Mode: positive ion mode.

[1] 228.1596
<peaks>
m/z 70.066; y 12
m/z 86.097; y 37
m/z 116.071; y 41
m/z 125.060; y 13; annotation C7H9O2+
m/z 137.060; y 20
m/z 165.055; y 43
m/z 165.091; y 23; annotation C10H13O2+ (C2H9NO lost)
m/z 167.107; y 12; annotation C10H15O2+ (C2H7NO lost)
m/z 183.066; y 100
m/z 183.102; y 27; annotation C10H15O3+ (C2H7N lost)
</peaks>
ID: Tentative composition C12H22NO3+. RT = 103 s

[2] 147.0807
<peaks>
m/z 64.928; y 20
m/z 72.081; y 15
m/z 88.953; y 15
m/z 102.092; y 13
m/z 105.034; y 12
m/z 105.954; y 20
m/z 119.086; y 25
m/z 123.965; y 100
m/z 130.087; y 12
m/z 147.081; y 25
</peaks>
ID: Tentative composition C10H11O+. This spectrum alone may not be enough to confirm it. Some main peaks are unassigned, so the spectrum may be mixed. RT = 104 s

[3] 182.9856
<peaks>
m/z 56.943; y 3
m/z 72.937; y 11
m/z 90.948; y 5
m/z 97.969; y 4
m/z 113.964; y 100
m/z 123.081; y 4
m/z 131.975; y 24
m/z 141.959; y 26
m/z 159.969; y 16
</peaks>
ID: Reads as inorganic or metal-containing ion. RT = 95 s

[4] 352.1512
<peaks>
m/z 84.045; y 17; annotation C4H6NO+
m/z 96.045; y 11; annotation C5H6NO+
m/z 102.055; y 26; annotation C4H8NO2+
m/z 120.081; y 67; annotation C8H10N+
m/z 121.085; y 9
m/z 124.040; y 16; annotation C6H6NO2+
m/z 141.066; y 92; annotation C6H9N2O2+
m/z 159.077; y 100; annotation C6H11N2O3+
m/z 166.087; y 68; annotation C9H12NO2+
m/z 187.072; y 60; annotation C7H11N2O4+
</peaks>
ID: Tentatively Gly-Glu-Phe, NCC(=O)NC(CCC(=O)O)C(=O)NC(Cc1ccccc1)C(=O)O or a related isomer (C16H21N3O6, [M+H]+). Class: Carboxylic acids and derivatives. RT = 101 s.
Candidates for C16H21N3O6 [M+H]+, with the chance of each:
  Gly-Glu-Phe, NCC(=O)NC(CCC(=O)O)C(=O)NC(Cc1ccccc1)C(=O)O: 0.68
  Glu-Gly-Phe, NC(CCC(=O)O)C(=O)NCC(=O)NC(Cc1ccccc1)C(=O)O: 0.04
  other: 0.28

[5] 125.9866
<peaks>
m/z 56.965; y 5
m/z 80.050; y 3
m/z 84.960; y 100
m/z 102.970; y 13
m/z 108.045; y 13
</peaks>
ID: Probably not a sample metabolite as such: calcium adduct ion, CaC3H4NO2+. RT = 101 s

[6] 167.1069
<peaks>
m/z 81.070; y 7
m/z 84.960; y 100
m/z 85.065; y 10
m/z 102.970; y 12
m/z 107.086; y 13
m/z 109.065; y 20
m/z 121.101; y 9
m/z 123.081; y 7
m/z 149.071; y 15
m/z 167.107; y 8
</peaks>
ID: C10H15O2+; most likely C10H14O2 as [M+H]+. No structure assigned. Some main peaks are unassigned, so the spectrum may be mixed. RT = 98 s

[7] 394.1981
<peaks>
m/z 70.066; y 6; annotation C4H8N+
m/z 72.081; y 30; annotation C4H10N+
m/z 86.097; y 16; annotation C5H12N+
m/z 120.081; y 100; annotation C8H10N+
m/z 121.084; y 8
m/z 129.103; y 11; annotation C6H13N2O+
m/z 136.076; y 14; annotation C8H10NO+
m/z 219.150; y 46; annotation C13H19N2O+
m/z 220.153; y 9
m/z 247.145; y 17; annotation C14H19N2O2+
</peaks>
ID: Tentatively Val-Phe-Glu, CC(C)C(N)C(=O)NC(Cc1ccccc1)C(=O)NC(CCC(=O)O)C(=O)O or a related isomer (C19H27N3O6, [M+H]+). RT = 105 s.
Candidates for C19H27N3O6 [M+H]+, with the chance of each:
  Val-Phe-Glu, CC(C)C(N)C(=O)NC(Cc1ccccc1)C(=O)NC(CCC(=O)O)C(=O)O: 0.51
  other: 0.49

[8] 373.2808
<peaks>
m/z 84.081; y 46; annotation C5H10N+
m/z 86.097; y 100; annotation C5H12N+
m/z 90.977; y 12
m/z 129.103; y 70; annotation C6H13N2O+
m/z 148.061; y 12; annotation C5H10NO4+
m/z 199.181; y 34; annotation C11H23N2O+
m/z 227.175; y 14; annotation C12H23N2O2+
m/z 242.186; y 7; annotation C12H24N3O2+
m/z 261.145; y 7
m/z 373.282; y 12; annotation precursor
</peaks>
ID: C18H37N4O4+; most likely C18H36N4O4 as [M+H]+. No structure assigned. Class: Polypeptides. RT = 103 s.
Candidates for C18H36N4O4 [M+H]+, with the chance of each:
  Lys-Leu-Leu, CC(C)CC(NC(=O)C(CC(C)C)NC(=O)C(N)CCCCN)C(=O)O: 0.08
  Lys-Leu-Ile, CCC(C)C(NC(=O)C(CC(C)C)NC(=O)C(N)CCCCN)C(=O)O: 0.04
  Lys-Ile-Leu, CCC(C)C(NC(=O)C(N)CCCCN)C(=O)NC(CC(C)C)C(=O)O: 0.04
  Lys-Ile-Ile, CCC(C)C(NC(=O)C(NC(=O)C(N)CCCCN)C(C)CC)C(=O)O: 0.04
  other: 0.80

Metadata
Source: Homo sapiens
Instrument: Q Exactive
Study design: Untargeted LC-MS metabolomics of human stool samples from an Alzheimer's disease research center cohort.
Run details: material: stool
Study: U19 Stanford ADRC Samples
